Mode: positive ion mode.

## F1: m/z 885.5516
(547.234, 100%)[C33H31N4O4+] (607.255, 96%)[C35H35N4O6+] (606.247, 22%)[C35H34N4O6+•] (579.261, 11%)[C34H35N4O5+] (885.552, 11%)[C55H73N4O6+ (precursor)] (857.558, 5%)[C54H73N4O5+ (loss of CO)] (575.227, 3%) (519.238, 2%) (69.070, 2%)
What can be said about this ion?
Tentatively Pheophytin-b, C=Cc1c(C)c2cc3nc(c4c5[nH]c(cc6nc(cc1[nH]2)C(C=O)=C6CC)c(C)c5C(=O)C4C(=O)OC)C(CCC(=O)OCC=C(C)CCCC(C)CCCC(C)CCCC(C)C)C3C or a related isomer (C55H72N4O6, [M+H]+). Class: Tetrapyrroles and derivatives. (p = 0.67). Observed at 437 s.
Candidates for C55H72N4O6 [M+H]+, with the chance of each: Pheophytin-b, C=Cc1c(C)c2cc3nc(c4c5[nH]c(cc6nc(cc1[nH]2)C(C=O)=C6CC)c(C)c5C(=O)C4C(=O)OC)C(CCC(=O)OCC=C(C)CCCC(C)CCCC(C)CCCC(C)C)C3C 67%; other 33%

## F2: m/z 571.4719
(571.471, 100%)[C37H63O4+ (precursor)] (83.086, 37%)[C6H11+] (97.102, 35%)[C7H13+] (69.071, 32%)[C5H9+] (121.101, 23%)[C9H13+] (95.086, 23%)[C7H11+] (93.070, 23%)[C7H9+] (81.070, 19%)[C6H9+] (67.055, 15%)[C5H7+] (135.117, 15%)[C10H15+]
What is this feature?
Tentative composition C37H63O4+. Observed at 415 s.

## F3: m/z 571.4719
(571.472, 100%)[C35H64NaO4+ (precursor)] (97.102, 38%)[C7H13+] (83.086, 37%)[C6H11+] (69.071, 31%)[C5H9+] (121.101, 26%)[C9H13+] (93.070, 22%)[C7H9+] (95.086, 22%)[C7H11+] (81.070, 22%)[C6H9+] (67.055, 18%)[C5H7+] (135.117, 17%)[C10H15+]
What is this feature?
Tentative composition C35H64NaO4+. This ion alone may not settle the call. (p = 0.90). Observed at 433 s.

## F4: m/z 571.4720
(571.472, 100%)[C37H63O4+ (precursor)] (97.102, 38%)[C7H13+] (83.086, 37%)[C6H11+] (69.071, 29%)[C5H9+] (121.101, 25%)[C9H13+] (81.070, 24%)[C6H9+] (95.086, 24%)[C7H11+] (93.070, 21%)[C7H9+] (107.086, 17%)[C8H11+] (67.055, 15%)[C5H7+]
Annotation?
Tentative composition C37H63O4+. Observed at 421 s.

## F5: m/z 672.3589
(326.232, 100%)[C18H32NO4+] (574.287, 31%)[C27H44NO12+ (loss of C6H10O)] (214.180, 31%)[C12H24NO2+] (424.304, 18%)[C24H42NO5+] (462.234, 12%)[C21H36NO10+] (86.060, 9%) (308.223, 6%)[C18H30NO3+] (326.271, 6%)[C19H36NO3+] (116.107, 6%) (229.144, 5%)[C12H21O4+]
Annotation?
Tentative composition C33H54NO13+. A better scan would help confirm this. (p = 0.81). Observed at 418 s.

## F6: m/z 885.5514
(607.254, 100%)[C35H35N4O6+] (547.233, 92%)[C33H31N4O4+] (606.246, 23%)[C35H34N4O6+•] (885.552, 15%)[C55H73N4O6+ (precursor)] (579.260, 10%)[C34H35N4O5+] (857.556, 6%)[C54H73N4O5+ (loss of CO)]
Which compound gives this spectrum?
Tentatively Pheophytin-b, C=Cc1c(C)c2cc3nc(c4c5[nH]c(cc6nc(cc1[nH]2)C(C=O)=C6CC)c(C)c5C(=O)C4C(=O)OC)C(CCC(=O)OCC=C(C)CCCC(C)CCCC(C)CCCC(C)C)C3C or a related isomer (C55H72N4O6, [M+H]+). Class: Tetrapyrroles and derivatives. (p = 0.67). Observed at 435 s.
Candidates for C55H72N4O6 [M+H]+, with the chance of each: Pheophytin-b, C=Cc1c(C)c2cc3nc(c4c5[nH]c(cc6nc(cc1[nH]2)C(C=O)=C6CC)c(C)c5C(=O)C4C(=O)OC)C(CCC(=O)OCC=C(C)CCCC(C)CCCC(C)CCCC(C)C)C3C 67%; other 33%

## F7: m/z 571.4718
(571.472, 100%)[C35H64NaO4+ (precursor)] (97.102, 40%)[C7H13+] (83.086, 38%)[C6H11+] (69.070, 29%)[C5H9+] (93.070, 25%)[C7H9+] (81.070, 22%)[C6H9+] (95.086, 21%)[C7H11+] (121.101, 21%)[C9H13+] (111.117, 18%)[C8H15+] (67.055, 17%)[C5H7+]
Annotation?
Tentative composition C35H64NaO4+. This ion alone may not settle the call. (p = 0.90). Observed at 424 s.

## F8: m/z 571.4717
(571.472, 100%)[C35H64NaO4+ (precursor)] (97.102, 40%)[C7H13+] (83.086, 39%)[C6H11+] (69.071, 31%)[C5H9+] (121.101, 24%)[C9H13+] (81.070, 24%)[C6H9+] (93.070, 24%)[C7H9+] (95.086, 23%)[C7H11+] (55.055, 18%)[C4H7+] (67.055, 18%)[C5H7+]
What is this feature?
Tentative composition C35H64NaO4+. This ion alone may not settle the call. (p = 0.82). Observed at 441 s.

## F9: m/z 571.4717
(571.471, 100%)[C35H64NaO4+ (precursor)] (83.086, 37%)[C6H11+] (97.102, 37%)[C7H13+] (69.071, 27%)[C5H9+] (81.070, 24%)[C6H9+] (121.101, 24%)[C9H13+] (93.070, 22%)[C7H9+] (95.086, 20%)[C7H11+] (67.055, 16%)[C5H7+] (57.071, 15%)[C4H9+]
What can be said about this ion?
Tentative composition C35H64NaO4+. This ion alone may not settle the call. (p = 0.90). Observed at 434 s.

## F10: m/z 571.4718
(571.472, 100%)[C35H64NaO4+ (precursor)] (97.102, 38%)[C7H13+] (83.086, 36%)[C6H11+] (69.071, 29%)[C5H9+] (121.101, 26%)[C9H13+] (93.070, 22%)[C7H9+] (81.070, 22%)[C6H9+] (95.086, 21%)[C7H11+] (55.055, 16%)[C4H7+] (79.055, 15%)[C6H7+]
Identity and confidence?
Tentative composition C35H64NaO4+. This ion alone may not settle the call. (p = 0.87). Observed at 439 s.

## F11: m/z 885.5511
(547.234, 100%)[C33H31N4O4+] (607.254, 99%)[C35H35N4O6+] (606.247, 25%)[C35H34N4O6+•] (579.260, 13%)[C34H35N4O5+] (885.552, 12%)[C55H73N4O6+ (precursor)] (857.558, 5%)[C54H73N4O5+ (loss of CO)] (519.238, 2%)
Which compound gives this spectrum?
Tentatively Pheophytin-b, C=Cc1c(C)c2cc3nc(c4c5[nH]c(cc6nc(cc1[nH]2)C(C=O)=C6CC)c(C)c5C(=O)C4C(=O)OC)C(CCC(=O)OCC=C(C)CCCC(C)CCCC(C)CCCC(C)C)C3C or a related isomer (C55H72N4O6, [M+H]+). Class: Tetrapyrroles and derivatives. (p = 0.67). Observed at 442 s.
Candidates for C55H72N4O6 [M+H]+, with the chance of each: Pheophytin-b, C=Cc1c(C)c2cc3nc(c4c5[nH]c(cc6nc(cc1[nH]2)C(C=O)=C6CC)c(C)c5C(=O)C4C(=O)OC)C(CCC(=O)OCC=C(C)CCCC(C)CCCC(C)CCCC(C)C)C3C 67%; other 33%

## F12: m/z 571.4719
(571.471, 100%)[C37H63O4+ (precursor)] (83.086, 39%)[C6H11+] (97.101, 34%)[C7H13+] (69.070, 29%)[C5H9+] (121.101, 24%)[C9H13+] (81.070, 23%)[C6H9+] (93.070, 23%)[C7H9+] (95.086, 22%)[C7H11+] (57.071, 17%)[C4H9+] (67.055, 17%)[C5H7+]
Best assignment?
Tentative composition C37H63O4+. Observed at 415 s.

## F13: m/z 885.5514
(607.255, 100%)[C35H35N4O6+] (547.234, 93%)[C33H31N4O4+] (606.247, 24%)[C35H34N4O6+•] (885.551, 12%)[C55H73N4O6+ (precursor)] (579.260, 11%)[C34H35N4O5+] (857.555, 5%)[C54H73N4O5+ (loss of CO)]
Which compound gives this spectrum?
Tentatively Pheophytin-b, C=Cc1c(C)c2cc3nc(c4c5[nH]c(cc6nc(cc1[nH]2)C(C=O)=C6CC)c(C)c5C(=O)C4C(=O)OC)C(CCC(=O)OCC=C(C)CCCC(C)CCCC(C)CCCC(C)C)C3C or a related isomer (C55H72N4O6, [M+H]+). Class: Tetrapyrroles and derivatives. (p = 0.67). Observed at 441 s.
Candidates for C55H72N4O6 [M+H]+, with the chance of each: Pheophytin-b, C=Cc1c(C)c2cc3nc(c4c5[nH]c(cc6nc(cc1[nH]2)C(C=O)=C6CC)c(C)c5C(=O)C4C(=O)OC)C(CCC(=O)OCC=C(C)CCCC(C)CCCC(C)CCCC(C)C)C3C 67%; other 33%

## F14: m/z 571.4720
(571.472, 100%)[C37H63O4+ (precursor)] (97.102, 36%)[C7H13+] (83.086, 35%)[C6H11+] (69.071, 30%)[C5H9+] (121.101, 23%)[C9H13+] (81.070, 22%)[C6H9+] (93.070, 20%)[C7H9+] (95.086, 19%)[C7H11+] (79.055, 16%)[C6H7+] (107.086, 15%)[C8H11+]
Which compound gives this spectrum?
Tentative composition C37H63O4+. Observed at 418 s.

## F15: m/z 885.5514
(607.254, 100%)[C35H35N4O6+] (547.234, 92%)[C33H31N4O4+] (606.247, 22%)[C35H34N4O6+•] (579.261, 11%)[C34H35N4O5+] (885.551, 11%)[C55H73N4O6+ (precursor)] (857.558, 4%)[C54H73N4O5+ (loss of CO)]
Best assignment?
Tentatively Pheophytin-b, C=Cc1c(C)c2cc3nc(c4c5[nH]c(cc6nc(cc1[nH]2)C(C=O)=C6CC)c(C)c5C(=O)C4C(=O)OC)C(CCC(=O)OCC=C(C)CCCC(C)CCCC(C)CCCC(C)C)C3C or a related isomer (C55H72N4O6, [M+H]+). Class: Tetrapyrroles and derivatives. (p = 0.67). Observed at 436 s.
Candidates for C55H72N4O6 [M+H]+, with the chance of each: Pheophytin-b, C=Cc1c(C)c2cc3nc(c4c5[nH]c(cc6nc(cc1[nH]2)C(C=O)=C6CC)c(C)c5C(=O)C4C(=O)OC)C(CCC(=O)OCC=C(C)CCCC(C)CCCC(C)CCCC(C)C)C3C 67%; other 33%

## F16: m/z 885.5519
(547.233, 100%)[C33H31N4O4+] (607.256, 98%)[C35H35N4O6+] (606.245, 28%)[C35H34N4O6+•] (885.551, 16%)[C55H73N4O6+ (precursor)] (579.256, 15%) (857.553, 6%)[C54H73N4O5+ (loss of CO)] (433.395, 6%) (666.292, 5%) (315.361, 5%) (234.145, 5%)[C9H20N3O4+]
What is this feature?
Tentatively Pheophytin-b, C=Cc1c(C)c2cc3nc(c4c5[nH]c(cc6nc(cc1[nH]2)C(C=O)=C6CC)c(C)c5C(=O)C4C(=O)OC)C(CCC(=O)OCC=C(C)CCCC(C)CCCC(C)CCCC(C)C)C3C or a related isomer (C55H72N4O6, [M+H]+). Class: Tetrapyrroles and derivatives. (p = 0.66). Observed at 429 s.
Candidates for C55H72N4O6 [M+H]+, with the chance of each: Pheophytin-b, C=Cc1c(C)c2cc3nc(c4c5[nH]c(cc6nc(cc1[nH]2)C(C=O)=C6CC)c(C)c5C(=O)C4C(=O)OC)C(CCC(=O)OCC=C(C)CCCC(C)CCCC(C)CCCC(C)C)C3C 66%; other 34%

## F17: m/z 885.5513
(607.255, 100%)[C35H35N4O6+] (547.234, 99%)[C33H31N4O4+] (606.247, 25%)[C35H34N4O6+•] (885.550, 13%)[C55H73N4O6+ (precursor)] (579.260, 12%)[C34H35N4O5+] (857.555, 4%)[C54H73N4O5+ (loss of CO)]
Annotation?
Tentatively Pheophytin-b, C=Cc1c(C)c2cc3nc(c4c5[nH]c(cc6nc(cc1[nH]2)C(C=O)=C6CC)c(C)c5C(=O)C4C(=O)OC)C(CCC(=O)OCC=C(C)CCCC(C)CCCC(C)CCCC(C)C)C3C or a related isomer (C55H72N4O6, [M+H]+). Class: Tetrapyrroles and derivatives. (p = 0.67). Observed at 440 s.
Candidates for C55H72N4O6 [M+H]+, with the chance of each: Pheophytin-b, C=Cc1c(C)c2cc3nc(c4c5[nH]c(cc6nc(cc1[nH]2)C(C=O)=C6CC)c(C)c5C(=O)C4C(=O)OC)C(CCC(=O)OCC=C(C)CCCC(C)CCCC(C)CCCC(C)C)C3C 67%; other 33%

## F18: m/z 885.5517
(607.254, 100%)[C35H35N4O6+] (547.234, 91%)[C33H31N4O4+] (606.245, 25%)[C35H34N4O6+•] (579.258, 15%)[C34H35N4O5+] (885.552, 9%)[C55H73N4O6+ (precursor)] (437.335, 6%) (208.769, 5%) (326.400, 5%) (588.460, 5%)[C36H62NO5+] (154.806, 4%)
What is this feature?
Tentatively Pheophytin-b, C=Cc1c(C)c2cc3nc(c4c5[nH]c(cc6nc(cc1[nH]2)C(C=O)=C6CC)c(C)c5C(=O)C4C(=O)OC)C(CCC(=O)OCC=C(C)CCCC(C)CCCC(C)CCCC(C)C)C3C or a related isomer (C55H72N4O6, [M+H]+). Class: Tetrapyrroles and derivatives. (p = 0.66). Observed at 427 s.
Candidates for C55H72N4O6 [M+H]+, with the chance of each: Pheophytin-b, C=Cc1c(C)c2cc3nc(c4c5[nH]c(cc6nc(cc1[nH]2)C(C=O)=C6CC)c(C)c5C(=O)C4C(=O)OC)C(CCC(=O)OCC=C(C)CCCC(C)CCCC(C)CCCC(C)C)C3C 66%; other 34%

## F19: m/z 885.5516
(547.234, 100%)[C33H31N4O4+] (607.255, 83%)[C35H35N4O6+] (606.246, 22%)[C35H34N4O6+•] (579.261, 13%)[C34H35N4O5+] (885.552, 11%)[C55H73N4O6+ (precursor)] (852.637, 5%) (248.718, 5%) (680.581, 4%) (390.659, 4%) (118.128, 4%)
Identity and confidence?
Tentatively Pheophytin-b, C=Cc1c(C)c2cc3nc(c4c5[nH]c(cc6nc(cc1[nH]2)C(C=O)=C6CC)c(C)c5C(=O)C4C(=O)OC)C(CCC(=O)OCC=C(C)CCCC(C)CCCC(C)CCCC(C)C)C3C or a related isomer (C55H72N4O6, [M+H]+). Class: Tetrapyrroles and derivatives. (p = 0.65). Observed at 430 s.
Candidates for C55H72N4O6 [M+H]+, with the chance of each: Pheophytin-b, C=Cc1c(C)c2cc3nc(c4c5[nH]c(cc6nc(cc1[nH]2)C(C=O)=C6CC)c(C)c5C(=O)C4C(=O)OC)C(CCC(=O)OCC=C(C)CCCC(C)CCCC(C)CCCC(C)C)C3C 65%; other 35%

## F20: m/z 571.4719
(571.472, 100%)[C37H63O4+ (precursor)] (97.102, 37%)[C7H13+] (83.086, 36%)[C6H11+] (69.071, 30%)[C5H9+] (121.101, 25%)[C9H13+] (93.070, 23%)[C7H9+] (95.086, 22%)[C7H11+] (81.070, 21%)[C6H9+] (55.055, 17%)[C4H7+] (57.071, 16%)[C4H9+]
Annotation?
Tentative composition C37H63O4+. Observed at 416 s.

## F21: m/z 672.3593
(326.232, 100%)[C18H32NO4+] (214.180, 71%)[C12H24NO2+] (424.306, 32%)[C24H42NO5+] (574.284, 31%)[C27H44NO12+ (loss of C6H10O)] (462.235, 27%)[C21H36NO10+] (229.143, 14%)[C12H21O4+] (335.210, 11%)[C19H29NO4+•] (86.060, 10%) (406.295, 9%)[C24H40NO4+] (672.357, 6%)[C33H54NO13+ (precursor)]
Identity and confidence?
Tentative composition C33H54NO13+. A better scan would help confirm this. (p = 0.85). Observed at 417 s.

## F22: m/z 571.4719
(571.472, 100%)[C37H63O4+ (precursor)] (83.086, 38%)[C6H11+] (97.102, 36%)[C7H13+] (69.071, 28%)[C5H9+] (121.101, 26%)[C9H13+] (93.070, 25%)[C7H9+] (81.070, 22%)[C6H9+] (95.086, 21%)[C7H11+] (67.055, 16%)[C5H7+] (135.117, 16%)[C10H15+]
Best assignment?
Tentative composition C37H63O4+. Observed at 417 s.

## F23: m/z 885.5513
(547.234, 100%)[C33H31N4O4+] (607.255, 98%)[C35H35N4O6+] (606.247, 24%)[C35H34N4O6+•] (579.260, 12%)[C34H35N4O5+] (885.550, 12%)[C55H73N4O6+ (precursor)] (857.559, 5%)[C54H73N4O5+ (loss of CO)]
Which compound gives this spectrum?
Tentatively Pheophytin-b, C=Cc1c(C)c2cc3nc(c4c5[nH]c(cc6nc(cc1[nH]2)C(C=O)=C6CC)c(C)c5C(=O)C4C(=O)OC)C(CCC(=O)OCC=C(C)CCCC(C)CCCC(C)CCCC(C)C)C3C or a related isomer (C55H72N4O6, [M+H]+). Class: Tetrapyrroles and derivatives. (p = 0.67). Observed at 438 s.
Candidates for C55H72N4O6 [M+H]+, with the chance of each: Pheophytin-b, C=Cc1c(C)c2cc3nc(c4c5[nH]c(cc6nc(cc1[nH]2)C(C=O)=C6CC)c(C)c5C(=O)C4C(=O)OC)C(CCC(=O)OCC=C(C)CCCC(C)CCCC(C)CCCC(C)C)C3C 67%; other 33%

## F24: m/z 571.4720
(571.472, 100%)[C37H63O4+ (precursor)] (97.102, 33%)[C7H13+] (83.086, 32%)[C6H11+] (69.071, 27%)[C5H9+] (81.070, 24%)[C6H9+] (93.070, 21%)[C7H9+] (121.101, 20%)[C9H13+] (95.086, 20%)[C7H11+] (57.071, 15%)[C4H9+] (111.117, 14%)[C8H15+]
What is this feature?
Tentative composition C37H63O4+. Observed at 422 s.

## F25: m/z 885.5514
(607.254, 100%)[C35H35N4O6+] (547.233, 95%)[C33H31N4O4+] (606.247, 26%)[C35H34N4O6+•] (579.259, 13%)[C34H35N4O5+] (885.545, 11%)[C55H73N4O6+ (precursor)] (857.558, 5%)[C54H73N4O5+ (loss of CO)] (547.148, 3%) (519.237, 3%) (409.143, 2%) (546.801, 2%)
Best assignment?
Tentatively Pheophytin-b, C=Cc1c(C)c2cc3nc(c4c5[nH]c(cc6nc(cc1[nH]2)C(C=O)=C6CC)c(C)c5C(=O)C4C(=O)OC)C(CCC(=O)OCC=C(C)CCCC(C)CCCC(C)CCCC(C)C)C3C or a related isomer (C55H72N4O6, [M+H]+). Class: Tetrapyrroles and derivatives. (p = 0.67). Observed at 433 s.
Candidates for C55H72N4O6 [M+H]+, with the chance of each: Pheophytin-b, C=Cc1c(C)c2cc3nc(c4c5[nH]c(cc6nc(cc1[nH]2)C(C=O)=C6CC)c(C)c5C(=O)C4C(=O)OC)C(CCC(=O)OCC=C(C)CCCC(C)CCCC(C)CCCC(C)C)C3C 67%; other 33%

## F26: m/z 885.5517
(607.255, 100%)[C35H35N4O6+] (547.234, 99%)[C33H31N4O4+] (606.251, 26%) (885.552, 14%)[C55H73N4O6+ (precursor)] (579.261, 11%)[C34H35N4O5+] (857.552, 6%) (201.207, 4%) (533.223, 3%) (252.978, 3%) (526.959, 3%)
Annotation?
Tentatively Pheophytin-b, C=Cc1c(C)c2cc3nc(c4c5[nH]c(cc6nc(cc1[nH]2)C(C=O)=C6CC)c(C)c5C(=O)C4C(=O)OC)C(CCC(=O)OCC=C(C)CCCC(C)CCCC(C)CCCC(C)C)C3C or a related isomer (C55H72N4O6, [M+H]+). Class: Tetrapyrroles and derivatives. (p = 0.67). Observed at 431 s.
Candidates for C55H72N4O6 [M+H]+, with the chance of each: Pheophytin-b, C=Cc1c(C)c2cc3nc(c4c5[nH]c(cc6nc(cc1[nH]2)C(C=O)=C6CC)c(C)c5C(=O)C4C(=O)OC)C(CCC(=O)OCC=C(C)CCCC(C)CCCC(C)CCCC(C)C)C3C 67%; other 33%

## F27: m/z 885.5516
(607.254, 100%)[C35H35N4O6+] (547.234, 80%)[C33H31N4O4+] (606.246, 22%)[C35H34N4O6+•] (335.251, 14%) (335.213, 12%)[C22H27N2O+] (885.551, 11%)[C55H73N4O6+ (precursor)] (579.258, 7%)[C34H35N4O5+] (194.036, 5%) (217.089, 5%) (140.899, 5%)
What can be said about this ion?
Tentatively Pheophytin-b, C=Cc1c(C)c2cc3nc(c4c5[nH]c(cc6nc(cc1[nH]2)C(C=O)=C6CC)c(C)c5C(=O)C4C(=O)OC)C(CCC(=O)OCC=C(C)CCCC(C)CCCC(C)CCCC(C)C)C3C or a related isomer (C55H72N4O6, [M+H]+). Class: Tetrapyrroles and derivatives. (p = 0.64). Observed at 428 s.
Candidates for C55H72N4O6 [M+H]+, with the chance of each: Pheophytin-b, C=Cc1c(C)c2cc3nc(c4c5[nH]c(cc6nc(cc1[nH]2)C(C=O)=C6CC)c(C)c5C(=O)C4C(=O)OC)C(CCC(=O)OCC=C(C)CCCC(C)CCCC(C)CCCC(C)C)C3C 64%; other 36%

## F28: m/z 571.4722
(571.472, 100%)[C37H63O4+ (precursor)] (83.086, 34%)[C6H11+] (97.102, 33%)[C7H13+] (69.071, 27%)[C5H9+] (93.070, 23%)[C7H9+] (121.101, 22%)[C9H13+] (95.086, 19%)[C7H11+] (81.070, 17%)[C6H9+] (135.117, 15%)[C10H15+] (67.055, 15%)[C5H7+]
What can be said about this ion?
Tentative composition C37H63O4+. Observed at 419 s.

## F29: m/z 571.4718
(571.472, 100%)[C37H63O4+ (precursor)] (83.086, 42%)[C6H11+] (97.102, 40%)[C7H13+] (69.071, 31%)[C5H9+] (81.070, 25%)[C6H9+] (93.070, 22%)[C7H9+] (95.086, 21%)[C7H11+] (121.101, 20%)[C9H13+] (67.055, 17%)[C5H7+] (111.117, 16%)[C8H15+]
Identity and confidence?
Tentative composition C37H63O4+. Observed at 423 s.

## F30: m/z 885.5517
(607.254, 100%)[C35H35N4O6+] (547.234, 95%)[C33H31N4O4+] (606.248, 22%)[C35H34N4O6+•] (579.260, 14%)[C34H35N4O5+] (885.543, 12%)[C55H73N4O6+ (precursor)] (857.565, 4%) (570.272, 3%) (121.909, 3%) (476.102, 3%) (161.069, 3%)
What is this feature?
Tentatively Pheophytin-b, C=Cc1c(C)c2cc3nc(c4c5[nH]c(cc6nc(cc1[nH]2)C(C=O)=C6CC)c(C)c5C(=O)C4C(=O)OC)C(CCC(=O)OCC=C(C)CCCC(C)CCCC(C)CCCC(C)C)C3C or a related isomer (C55H72N4O6, [M+H]+). Class: Tetrapyrroles and derivatives. (p = 0.66). Observed at 432 s.
Candidates for C55H72N4O6 [M+H]+, with the chance of each: Pheophytin-b, C=Cc1c(C)c2cc3nc(c4c5[nH]c(cc6nc(cc1[nH]2)C(C=O)=C6CC)c(C)c5C(=O)C4C(=O)OC)C(CCC(=O)OCC=C(C)CCCC(C)CCCC(C)CCCC(C)C)C3C 66%; other 34%

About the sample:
Organism or sample type: Platycodon grandiflorus
Mass spectrometer: Orbitrap Fusion
Sample metadata: setting: botanical garden, adult live plants; material: leaf
Study: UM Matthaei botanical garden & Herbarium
Tags: Plant peptides
